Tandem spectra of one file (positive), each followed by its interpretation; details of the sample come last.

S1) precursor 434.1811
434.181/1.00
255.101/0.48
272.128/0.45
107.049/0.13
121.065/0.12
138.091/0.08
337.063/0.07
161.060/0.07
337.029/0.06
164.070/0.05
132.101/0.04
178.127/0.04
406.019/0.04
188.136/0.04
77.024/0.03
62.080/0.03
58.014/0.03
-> Neutral losses: C6H10O5 to 272.128. Tentative composition C22H28NO8+. Estimated probability 0.85. Elutes at 138 s.
Candidates for C22H27NO8 [M+H]+, with the chance of each: OCC1OC(Oc2ccc(CC3NCCc4cc(O)c(O)cc43)cc2)C(O)C(O)C1O (27%); OCC1OC(Oc2c(O)ccc3c2C(Cc2ccc(O)cc2)NCC3)C(O)C(O)C1O (21%); something else (52%)

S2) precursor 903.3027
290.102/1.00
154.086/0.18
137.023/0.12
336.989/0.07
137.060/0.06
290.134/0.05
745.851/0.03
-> Tentative composition C42H51N2O20+. Estimated probability 0.80. Elutes at 167 s.
Candidates for C21H25NO10 [2M+H]+, with the chance of each: O=C(NCCc1ccc(O)c(O)c1)c1cc(O)ccc1OC1OC(CO)C(O)C(O)C1O (in silico) (10%); O=C(NCCc1ccc(OC2OC(CO)C(O)C(O)C2O)c(O)c1)c1ccc(O)c(O)c1 (in silico) (4%); something else (86%)

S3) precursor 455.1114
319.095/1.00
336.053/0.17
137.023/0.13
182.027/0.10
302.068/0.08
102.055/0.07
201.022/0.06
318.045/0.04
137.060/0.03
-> Tentative composition C19H23N2O9S+. Estimated probability 0.68. Elutes at 177 s.

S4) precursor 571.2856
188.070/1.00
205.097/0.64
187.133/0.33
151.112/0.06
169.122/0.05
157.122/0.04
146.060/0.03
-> Tentative formulas, best first: C27H43N2O11+ (score 0.32, explains 100%). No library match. Elutes at 202 s.

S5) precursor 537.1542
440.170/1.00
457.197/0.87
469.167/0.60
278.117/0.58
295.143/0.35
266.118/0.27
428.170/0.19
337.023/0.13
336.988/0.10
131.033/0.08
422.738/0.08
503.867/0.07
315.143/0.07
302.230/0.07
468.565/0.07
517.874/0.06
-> Neutral losses: SO3 to 457.197. Tentative formulas, best first: C24H29N2O10S+ (score 0.28, explains 79%). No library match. Elutes at 206 s.

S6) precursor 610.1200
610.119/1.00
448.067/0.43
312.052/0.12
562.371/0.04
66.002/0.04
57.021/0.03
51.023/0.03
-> Neutral losses: C6H10O5 to 448.067. Fragments with one fitting formula: 51.023 C4H3+. Tentative formulas, best first: C26H28NO14S+ (score 0.16, explains 88%). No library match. Elutes at 213 s.

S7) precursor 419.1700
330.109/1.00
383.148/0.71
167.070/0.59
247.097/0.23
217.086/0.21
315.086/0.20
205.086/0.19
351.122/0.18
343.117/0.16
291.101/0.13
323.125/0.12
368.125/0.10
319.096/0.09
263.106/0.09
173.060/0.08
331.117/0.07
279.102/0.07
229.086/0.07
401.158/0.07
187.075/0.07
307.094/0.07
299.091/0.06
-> Neutral losses: 2 H2O to 383.148. Tentatively syringaresinol, COc1cc(C2OCC3C(c4cc(OC)c(O)c(OC)c4)OCC23)cc(OC)c1O (C22H26O8, [M+H]+). Estimated probability 0.66. Elutes at 225 s.
Candidates for C22H26O8 [M+H]+, with the chance of each: syringaresinol, COc1cc(C2OCC3C(c4cc(OC)c(O)c(OC)c4)OCC23)cc(OC)c1O (66%); something else (34%)

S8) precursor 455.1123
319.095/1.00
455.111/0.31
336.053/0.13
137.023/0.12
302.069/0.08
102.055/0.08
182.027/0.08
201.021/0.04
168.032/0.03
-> Tentative composition C19H23N2O9S+. Estimated probability 0.68. Elutes at 237 s.

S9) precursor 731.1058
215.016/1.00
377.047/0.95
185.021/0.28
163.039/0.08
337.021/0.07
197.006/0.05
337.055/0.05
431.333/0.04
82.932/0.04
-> Tentative formulas, best first: C30H28NaO20+ (score 0.34, explains 90%). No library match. Elutes at 248 s.

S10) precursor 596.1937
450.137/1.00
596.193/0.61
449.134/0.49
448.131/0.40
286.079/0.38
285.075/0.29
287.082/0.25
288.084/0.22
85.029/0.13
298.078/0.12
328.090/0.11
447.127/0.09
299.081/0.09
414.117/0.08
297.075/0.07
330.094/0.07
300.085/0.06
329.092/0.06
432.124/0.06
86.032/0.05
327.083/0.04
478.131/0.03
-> Neutral losses: C6H10O4 to 450.137. Fragments with one fitting formula: 85.029 C4H5O2+. Formula: undetermined. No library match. Elutes at 266 s.

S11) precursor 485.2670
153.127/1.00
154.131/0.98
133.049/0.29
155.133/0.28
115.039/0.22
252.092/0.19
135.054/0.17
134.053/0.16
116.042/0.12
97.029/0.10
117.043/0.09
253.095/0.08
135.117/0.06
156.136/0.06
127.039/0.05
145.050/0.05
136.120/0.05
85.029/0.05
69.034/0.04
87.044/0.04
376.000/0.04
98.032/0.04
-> Fragments with one fitting formula: 135.117 C10H15+, 115.039 C5H7O3+, 97.029 C5H5O2+. Formula: undetermined. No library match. Elutes at 271 s.

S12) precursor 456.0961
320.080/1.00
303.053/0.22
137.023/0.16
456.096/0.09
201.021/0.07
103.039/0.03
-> Tentative formulas, best first: C19H22NO10S+ (score 0.43, explains 87%). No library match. Elutes at 274 s.

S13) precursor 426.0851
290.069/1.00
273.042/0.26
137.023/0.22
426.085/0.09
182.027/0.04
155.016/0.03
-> Tentative formulas, best first: C18H20NO9S+ (score 0.70, explains 93%). If right, neutral C18H19NO9S, [M+H]+. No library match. Elutes at 286 s.

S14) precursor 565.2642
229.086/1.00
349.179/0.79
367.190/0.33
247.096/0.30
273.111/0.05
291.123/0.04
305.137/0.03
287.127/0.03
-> Ion C29H41O11+, likely [M+H]+ of C29H40O11; structure open. Estimated probability 0.73. Elutes at 289 s.

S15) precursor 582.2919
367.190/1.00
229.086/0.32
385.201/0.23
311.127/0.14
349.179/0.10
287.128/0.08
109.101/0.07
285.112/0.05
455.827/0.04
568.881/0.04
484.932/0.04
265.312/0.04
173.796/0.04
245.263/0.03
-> Ion C29H44NO11+, likely [M+NH4]+ of C29H40O11; structure open. Much of the strong signal is not assigned to this ion. Elutes at 318 s.

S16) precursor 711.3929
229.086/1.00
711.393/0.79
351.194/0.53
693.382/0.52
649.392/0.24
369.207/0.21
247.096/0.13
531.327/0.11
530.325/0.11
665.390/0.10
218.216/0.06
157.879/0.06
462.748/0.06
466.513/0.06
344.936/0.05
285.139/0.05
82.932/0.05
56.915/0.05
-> Neutral losses: H2O to 693.382. Formula: undetermined. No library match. Elutes at 319 s.

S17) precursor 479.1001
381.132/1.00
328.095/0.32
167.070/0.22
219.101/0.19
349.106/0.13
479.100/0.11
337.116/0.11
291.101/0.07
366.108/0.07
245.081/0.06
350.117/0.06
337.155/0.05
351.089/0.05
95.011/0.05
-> Tentative formulas, best first: C16H24N4O9PS+ (score 0.08, explains 95%). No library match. Elutes at 323 s.

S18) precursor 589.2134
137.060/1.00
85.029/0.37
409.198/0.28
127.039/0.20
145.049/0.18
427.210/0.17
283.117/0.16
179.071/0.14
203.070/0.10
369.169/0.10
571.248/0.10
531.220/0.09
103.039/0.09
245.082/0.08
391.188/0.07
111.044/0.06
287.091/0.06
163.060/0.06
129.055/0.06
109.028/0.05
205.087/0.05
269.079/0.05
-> Tentative composition C26H37O15+. Estimated probability 0.60. Elutes at 324 s.

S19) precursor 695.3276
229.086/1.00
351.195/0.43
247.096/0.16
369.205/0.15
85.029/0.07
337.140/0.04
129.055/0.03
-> Tentative composition C35H51O14+. Another ion of the same compound would help confirm this. Estimated probability 0.82. Elutes at 339 s.

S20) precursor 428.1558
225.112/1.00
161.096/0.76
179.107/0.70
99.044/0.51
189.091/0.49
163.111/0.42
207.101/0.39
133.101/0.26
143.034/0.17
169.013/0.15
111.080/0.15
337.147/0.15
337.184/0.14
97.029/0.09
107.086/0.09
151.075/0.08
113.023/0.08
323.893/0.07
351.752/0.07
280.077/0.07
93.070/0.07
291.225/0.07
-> Fragments with one fitting formula: 133.101 C10H13+, 99.044 C5H7O2+, 97.029 C5H5O2+. Tentative formulas, best first: C19H26NO10+ (score 0.81, explains 84%). If right, neutral C19H22O10, [M+NH4]+. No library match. Elutes at 339 s.

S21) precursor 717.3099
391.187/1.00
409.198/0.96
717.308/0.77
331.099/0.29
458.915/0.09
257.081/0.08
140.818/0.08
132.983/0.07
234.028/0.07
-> Tentative composition C35H50NaO14+. Estimated probability 0.84. Elutes at 340 s.

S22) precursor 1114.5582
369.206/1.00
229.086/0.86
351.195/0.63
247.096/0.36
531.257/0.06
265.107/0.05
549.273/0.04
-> Tentative composition C51H88NO25+. This scan alone may not settle the call. Estimated probability 0.74. Elutes at 348 s.

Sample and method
Organism or sample type: Peperomia obtusifolia
MS platform: Orbitrap Fusion
Setting: botanical garden, adult live plants
Material: stem
Dataset: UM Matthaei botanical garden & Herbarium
